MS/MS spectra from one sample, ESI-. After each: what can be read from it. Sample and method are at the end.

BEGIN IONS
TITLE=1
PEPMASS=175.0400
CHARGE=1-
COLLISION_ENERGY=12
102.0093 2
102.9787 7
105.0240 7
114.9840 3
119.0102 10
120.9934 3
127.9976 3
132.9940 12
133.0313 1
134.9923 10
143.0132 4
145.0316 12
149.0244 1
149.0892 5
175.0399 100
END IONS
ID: Likely calcium adduct ion: CaC4H11N2O3-. A better scan would help confirm this. Estimated probability 0.80. It comes off at 19.5 min.

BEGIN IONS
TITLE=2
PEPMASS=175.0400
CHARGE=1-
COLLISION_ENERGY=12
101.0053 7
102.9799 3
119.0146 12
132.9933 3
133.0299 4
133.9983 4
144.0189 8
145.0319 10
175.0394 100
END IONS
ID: Likely calcium adduct ion: CaC5H10N3Na-. Estimated probability 0.59. It comes off at 20.3 min.

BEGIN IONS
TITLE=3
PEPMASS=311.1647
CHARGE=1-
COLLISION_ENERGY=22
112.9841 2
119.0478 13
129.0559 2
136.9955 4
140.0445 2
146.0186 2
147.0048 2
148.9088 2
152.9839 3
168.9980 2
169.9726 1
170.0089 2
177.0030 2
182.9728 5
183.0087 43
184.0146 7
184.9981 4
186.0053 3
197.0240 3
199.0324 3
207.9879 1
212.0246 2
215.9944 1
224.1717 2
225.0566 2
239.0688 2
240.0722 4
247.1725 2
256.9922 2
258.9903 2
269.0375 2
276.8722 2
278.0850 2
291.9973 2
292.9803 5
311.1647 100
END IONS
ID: Tentative composition C20H23O3-. A better scan would help confirm this. It comes off at 19.8 min.

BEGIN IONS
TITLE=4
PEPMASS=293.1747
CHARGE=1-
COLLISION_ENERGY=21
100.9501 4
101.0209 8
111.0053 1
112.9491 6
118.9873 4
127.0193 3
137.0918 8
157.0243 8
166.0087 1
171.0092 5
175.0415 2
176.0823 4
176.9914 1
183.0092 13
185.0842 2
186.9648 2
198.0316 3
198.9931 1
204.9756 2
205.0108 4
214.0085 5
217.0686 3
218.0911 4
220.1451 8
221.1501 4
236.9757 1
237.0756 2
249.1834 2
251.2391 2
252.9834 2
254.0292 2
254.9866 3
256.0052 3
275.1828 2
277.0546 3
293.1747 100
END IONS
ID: Tentative composition C17H25O4-. A better scan would help confirm this. It comes off at 20.4 min.

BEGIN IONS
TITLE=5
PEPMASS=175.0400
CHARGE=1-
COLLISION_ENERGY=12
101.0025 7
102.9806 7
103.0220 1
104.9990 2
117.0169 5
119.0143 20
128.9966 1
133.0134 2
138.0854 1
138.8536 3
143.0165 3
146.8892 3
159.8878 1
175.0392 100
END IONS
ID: Tentative composition C10H7O3-. A better scan would help confirm this. It comes off at 19.9 min.

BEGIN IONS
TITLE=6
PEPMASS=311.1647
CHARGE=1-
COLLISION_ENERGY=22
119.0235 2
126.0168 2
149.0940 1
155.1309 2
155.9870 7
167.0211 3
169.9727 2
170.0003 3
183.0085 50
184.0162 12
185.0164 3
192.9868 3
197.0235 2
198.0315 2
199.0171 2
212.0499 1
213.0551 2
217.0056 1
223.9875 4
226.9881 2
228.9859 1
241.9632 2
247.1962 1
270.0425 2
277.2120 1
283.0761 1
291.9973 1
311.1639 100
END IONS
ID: Ion formula C17H27O3S-; adduct and structure open. A better scan would help confirm this. It comes off at 20.5 min.

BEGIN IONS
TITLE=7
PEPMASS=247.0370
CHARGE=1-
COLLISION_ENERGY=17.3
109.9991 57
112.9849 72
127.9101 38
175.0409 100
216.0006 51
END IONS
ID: Tentative composition C8H11N2O5S-. A better scan would help confirm this. Some main peaks are unassigned, so the spectrum may be mixed. It comes off at 20.3 min.

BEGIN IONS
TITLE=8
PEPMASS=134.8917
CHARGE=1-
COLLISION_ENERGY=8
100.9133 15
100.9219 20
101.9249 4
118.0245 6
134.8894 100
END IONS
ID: Likely inorganic or metal-containing ion. Estimated probability 0.80. It comes off at 19.8 min.

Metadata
Organism or sample type: Homo sapiens
MS platform: Agilent 6550 QTOF
Preparation in this study: Chloroform-methanol (2:1) extraction split into aqueous and organic fractions, reconstituted in methanol-water with reserpine internal standard; HILIC and RPLC on Agilent 6550 Q-TOF, positive and negative ionization.
Method: HILIC negative mode
Material: follicular fluid
Clinical group: unexplained infertility
Sample: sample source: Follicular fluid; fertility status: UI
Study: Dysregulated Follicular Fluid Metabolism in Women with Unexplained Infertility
